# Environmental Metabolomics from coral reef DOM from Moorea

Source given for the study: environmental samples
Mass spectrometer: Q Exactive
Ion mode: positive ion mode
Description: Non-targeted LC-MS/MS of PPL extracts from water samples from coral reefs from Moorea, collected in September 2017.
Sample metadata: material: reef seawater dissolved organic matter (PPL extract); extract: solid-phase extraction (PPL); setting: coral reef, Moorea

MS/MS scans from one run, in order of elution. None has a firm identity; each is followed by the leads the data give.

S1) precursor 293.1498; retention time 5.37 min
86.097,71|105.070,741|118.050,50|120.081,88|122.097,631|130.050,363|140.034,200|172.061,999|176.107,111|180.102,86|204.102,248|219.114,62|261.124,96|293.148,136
Ion C15H21N2O4+, likely [M+H]+ of C15H20N2O4; structure open. Confidence 0.71.
Annotated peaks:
- 293.148 precursor
- 261.124 C14H17N2O3+
- 204.102 C12H14NO2+
- 180.102 C10H14NO2+
- 176.107 C11H14NO+
- 172.061 C7H10NO4+
- 140.034 C6H6NO3+
- 130.050 C5H8NO3+
- 122.097 C8H12N+
- 120.081 C8H10N+
- 118.050 C4H8NO3+
- 105.070 C8H9+
- 86.097 C5H12N+

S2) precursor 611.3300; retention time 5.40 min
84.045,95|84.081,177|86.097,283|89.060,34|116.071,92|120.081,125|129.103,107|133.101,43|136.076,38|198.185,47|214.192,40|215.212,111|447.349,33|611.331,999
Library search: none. No confident formula. Small ions: 133.101 C10H13+, 129.103 C6H13N2O+, 120.081 C8H10N+, 116.071 C5H10NO2+, 89.060 C4H9O2+, 86.097 C5H12N+, 84.081 C5H10N+, 84.045 C4H6NO+.

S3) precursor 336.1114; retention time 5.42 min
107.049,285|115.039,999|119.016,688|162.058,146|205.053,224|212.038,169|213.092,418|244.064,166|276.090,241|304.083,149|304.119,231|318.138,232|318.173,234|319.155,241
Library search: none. No confident formula. Precursor loses C2H4O2 to 276.090. Small ions: 115.039 C5H7O3+, 107.049 C7H7O+.

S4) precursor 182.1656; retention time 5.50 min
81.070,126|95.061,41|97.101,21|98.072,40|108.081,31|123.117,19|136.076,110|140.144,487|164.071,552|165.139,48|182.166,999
The ion is C10H20N3+.

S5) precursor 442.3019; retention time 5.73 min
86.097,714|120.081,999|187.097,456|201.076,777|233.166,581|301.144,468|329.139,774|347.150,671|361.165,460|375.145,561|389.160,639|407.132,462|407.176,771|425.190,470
Ion formula probably C20H44NO9+. Another ion of the same compound would help confirm this. Much of the strong signal is not assigned to this ion.

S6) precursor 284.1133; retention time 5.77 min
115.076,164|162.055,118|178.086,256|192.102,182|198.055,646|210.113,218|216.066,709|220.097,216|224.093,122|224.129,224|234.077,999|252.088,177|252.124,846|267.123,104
Ion C13H18NO6+, likely [M+H]+ of C13H17NO6; structure open. Confidence 0.88.
Annotated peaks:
- 252.088 C12H14NO5+
- 234.077 C12H12NO4+
- 224.093 C11H14NO4+
- 220.097 C12H14NO3+
- 216.066 C12H10NO3+
- 210.113 C11H16NO3+
- 198.055 C12H8NO2+
- 192.102 C11H14NO2+
- 178.086 C10H12NO2+
- 162.055 C9H8NO2+
- 115.076 C6H11O2+

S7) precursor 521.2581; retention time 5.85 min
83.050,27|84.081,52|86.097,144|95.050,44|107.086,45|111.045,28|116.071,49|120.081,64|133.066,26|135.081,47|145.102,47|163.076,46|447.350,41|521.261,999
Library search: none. No confident formula. Small ions: 145.102 C11H13+, 135.081 C9H11O+, 120.081 C8H10N+, 116.071 C5H10NO2+, 111.045 C6H7O2+, 107.086 C8H11+, 95.050 C6H7O+, 86.097 C5H12N+, 84.081 C5H10N+, 83.050 C5H7O+.

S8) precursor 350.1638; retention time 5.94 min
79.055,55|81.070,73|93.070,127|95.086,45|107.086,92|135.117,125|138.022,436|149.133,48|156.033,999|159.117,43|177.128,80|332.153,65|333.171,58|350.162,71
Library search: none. Formula candidates: C15H28NO6S+ 0.56. The first would be C15H27NO6S as [M+H]+. If C15H28NO6S+: fragments: 332.153 C15H26NO5S+, 177.128 C12H17O+, 159.117 C12H15+, 156.033 C3H10NO4S+, 149.133 C11H17+, 138.022 C3H8NO3S+, 135.117 C10H15+, 107.086 C8H11+, 95.086 C7H11+, 93.070 C7H9+, 81.070 C6H9+, 79.055 C6H7+.

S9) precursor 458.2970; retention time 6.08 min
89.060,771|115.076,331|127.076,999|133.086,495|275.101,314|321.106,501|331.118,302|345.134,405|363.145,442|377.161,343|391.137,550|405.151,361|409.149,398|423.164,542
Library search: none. No confident formula. Small ions: 133.086 C6H13O3+, 127.076 C7H11O2+, 115.076 C6H11O2+, 89.060 C4H9O2+.

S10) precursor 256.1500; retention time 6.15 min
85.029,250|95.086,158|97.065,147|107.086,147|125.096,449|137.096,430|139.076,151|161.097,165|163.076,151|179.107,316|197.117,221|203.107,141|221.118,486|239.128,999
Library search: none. No confident formula. Small ions: 137.096 C9H13O+, 125.096 C8H13O+, 107.086 C8H11+, 97.065 C6H9O+, 95.086 C7H11+.

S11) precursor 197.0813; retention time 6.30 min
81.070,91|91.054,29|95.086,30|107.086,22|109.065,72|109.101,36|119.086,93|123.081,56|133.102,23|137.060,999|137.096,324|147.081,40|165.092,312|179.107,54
Ion C10H13O4+, likely [M+H]+ of C10H12O4; structure open. Confidence 0.86.
Annotated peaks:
- 137.060 C8H9O2+
- 123.081 C8H11O+
- 119.086 C9H11+
- 109.065 C7H9O+
- 81.070 C6H9+

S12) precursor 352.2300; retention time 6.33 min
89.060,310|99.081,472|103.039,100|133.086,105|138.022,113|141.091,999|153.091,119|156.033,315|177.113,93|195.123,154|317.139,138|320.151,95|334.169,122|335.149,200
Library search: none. No confident formula. Small ions: 141.091 C8H13O2+, 133.086 C6H13O3+, 103.039 C4H7O3+, 99.081 C6H11O+, 89.060 C4H9O2+.

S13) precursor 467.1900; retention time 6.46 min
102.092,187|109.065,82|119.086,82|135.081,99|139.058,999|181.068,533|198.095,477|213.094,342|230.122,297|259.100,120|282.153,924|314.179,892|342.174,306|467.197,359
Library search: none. No confident formula. Small ions: 135.081 C9H11O+, 119.086 C9H11+, 109.065 C7H9O+, 102.092 C5H12NO+.

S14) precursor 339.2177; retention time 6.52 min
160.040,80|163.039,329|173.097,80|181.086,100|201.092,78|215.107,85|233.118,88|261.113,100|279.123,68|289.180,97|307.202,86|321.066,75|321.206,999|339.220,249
Ion formula probably C19H31O5+. Confidence 0.86.
Ranked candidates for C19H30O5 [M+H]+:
- 0.13 Cytosporin D, CCCCCC=CC1=C(CO)C2OC(C)(C)C(O)CC23OC3C1O
- 0.87 other
Annotated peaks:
- 339.220 precursor
- 321.206 C19H29O4+
- 289.180 C18H25O3+
- 181.086 C10H13O3+
- 173.097 C12H13O+
- 163.039 C9H7O3+

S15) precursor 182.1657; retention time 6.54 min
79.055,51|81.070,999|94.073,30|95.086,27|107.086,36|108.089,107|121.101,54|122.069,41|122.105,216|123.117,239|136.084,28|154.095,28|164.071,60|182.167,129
Ion C10H20N3+, likely [M+H]+ of C10H19N3; structure open. Confidence 0.81.
Annotated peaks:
- 182.167 precursor
- 123.117 C9H15+
- 121.101 C9H13+
- 81.070 C6H9+
- 79.055 C6H7+

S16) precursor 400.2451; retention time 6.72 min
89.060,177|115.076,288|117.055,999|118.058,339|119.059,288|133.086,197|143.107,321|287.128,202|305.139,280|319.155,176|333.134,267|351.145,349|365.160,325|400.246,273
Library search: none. No confident formula. Small ions: 143.107 C8H15O2+, 133.086 C6H13O3+, 117.055 C5H9O3+, 115.076 C6H11O2+, 89.060 C4H9O2+.

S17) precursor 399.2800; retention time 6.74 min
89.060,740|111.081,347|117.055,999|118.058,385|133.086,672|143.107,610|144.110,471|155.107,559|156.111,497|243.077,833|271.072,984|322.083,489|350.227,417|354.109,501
Ion formula probably C18H40NO8+. What was isolated is the M+1 isotope of that ion.

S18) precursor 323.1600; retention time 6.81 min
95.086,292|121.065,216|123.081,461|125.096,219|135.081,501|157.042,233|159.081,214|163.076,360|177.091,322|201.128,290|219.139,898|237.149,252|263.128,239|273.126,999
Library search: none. No confident formula. Small ions: 135.081 C9H11O+, 125.096 C8H13O+, 123.081 C8H11O+, 121.065 C8H9O+, 95.086 C7H11+.

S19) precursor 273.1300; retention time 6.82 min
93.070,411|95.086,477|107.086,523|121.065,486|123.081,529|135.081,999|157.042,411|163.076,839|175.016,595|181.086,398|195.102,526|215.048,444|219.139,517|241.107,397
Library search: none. No confident formula. Small ions: 135.081 C9H11O+, 123.081 C8H11O+, 121.065 C8H9O+, 107.086 C8H11+, 95.086 C7H11+, 93.070 C7H9+.

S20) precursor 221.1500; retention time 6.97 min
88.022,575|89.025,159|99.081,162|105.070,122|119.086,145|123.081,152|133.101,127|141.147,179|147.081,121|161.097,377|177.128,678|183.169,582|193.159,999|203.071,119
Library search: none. No confident formula. Small ions: 99.081 C6H11O+.

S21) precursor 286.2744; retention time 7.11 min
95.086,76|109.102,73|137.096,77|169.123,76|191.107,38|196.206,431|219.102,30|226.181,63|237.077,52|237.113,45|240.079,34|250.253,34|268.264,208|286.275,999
Ion C17H36NO2+, likely [M+H]+ of C17H35NO2; structure open. Confidence 0.83.
Annotated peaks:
- 286.275 precursor
- 268.264 C17H34NO+
- 250.253 C17H32N+
- 196.206 C13H26N+
- 137.096 C9H13O+
- 109.102 C8H13+
- 95.086 C7H11+

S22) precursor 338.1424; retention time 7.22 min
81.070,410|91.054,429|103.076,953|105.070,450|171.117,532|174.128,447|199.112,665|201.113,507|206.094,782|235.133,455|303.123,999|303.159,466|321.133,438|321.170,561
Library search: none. No confident formula. Small ions: 174.128 C12H16N+, 171.117 C13H15+, 105.070 C8H9+, 103.076 C5H11O2+, 91.054 C7H7+, 81.070 C6H9+.

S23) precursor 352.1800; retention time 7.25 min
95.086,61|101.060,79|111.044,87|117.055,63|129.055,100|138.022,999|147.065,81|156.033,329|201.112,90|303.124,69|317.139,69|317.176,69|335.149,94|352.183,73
Probably not a sample metabolite as such: calcium adduct ion, CaC17H30NO4+. Confidence 0.52.

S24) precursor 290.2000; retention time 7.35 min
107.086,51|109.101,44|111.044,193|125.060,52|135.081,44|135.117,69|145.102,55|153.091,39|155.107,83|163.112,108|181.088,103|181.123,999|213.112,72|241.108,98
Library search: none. No confident formula.

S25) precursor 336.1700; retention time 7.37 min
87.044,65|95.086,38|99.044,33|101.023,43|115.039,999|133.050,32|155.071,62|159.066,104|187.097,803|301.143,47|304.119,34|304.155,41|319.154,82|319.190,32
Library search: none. No confident formula. Small ions: 159.066 C7H11O4+, 155.071 C8H11O3+, 115.039 C5H7O3+, 87.044 C4H7O2+.

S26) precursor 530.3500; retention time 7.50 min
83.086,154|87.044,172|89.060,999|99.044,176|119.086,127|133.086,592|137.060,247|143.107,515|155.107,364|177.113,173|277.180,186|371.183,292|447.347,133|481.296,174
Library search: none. No confident formula. Small ions: 155.107 C9H15O2+, 143.107 C8H15O2+, 133.086 C6H13O3+, 119.086 C9H11+, 99.044 C5H7O2+, 89.060 C4H9O2+, 87.044 C4H7O2+, 83.086 C6H11+.

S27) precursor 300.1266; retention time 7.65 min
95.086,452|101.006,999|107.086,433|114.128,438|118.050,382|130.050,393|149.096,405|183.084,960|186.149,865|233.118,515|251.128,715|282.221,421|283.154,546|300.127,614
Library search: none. Formula candidates: C14H22NO4S+ 0.47. Small ions: 149.096 C10H13O+, 130.050 C5H8NO3+, 118.050 C4H8NO3+, 114.128 C7H16N+, 107.086 C8H11+, 95.086 C7H11+.

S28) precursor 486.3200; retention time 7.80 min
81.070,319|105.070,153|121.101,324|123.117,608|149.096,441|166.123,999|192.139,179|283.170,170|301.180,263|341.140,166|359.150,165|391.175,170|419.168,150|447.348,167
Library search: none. Formula candidates: C29H44NO5+ 0.11. Small ions: 166.123 C10H16NO+, 149.096 C10H13O+, 123.117 C9H15+, 121.101 C9H13+, 105.070 C8H9+, 81.070 C6H9+.

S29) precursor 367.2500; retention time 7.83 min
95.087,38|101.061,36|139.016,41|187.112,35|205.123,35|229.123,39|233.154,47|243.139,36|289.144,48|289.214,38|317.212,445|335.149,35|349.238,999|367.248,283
Ion formula probably C21H35O5+. Confidence 0.57.
Annotated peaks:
- 367.248 precursor
- 349.238 C21H33O4+
- 317.212 C20H29O3+
- 233.154 C15H21O2+
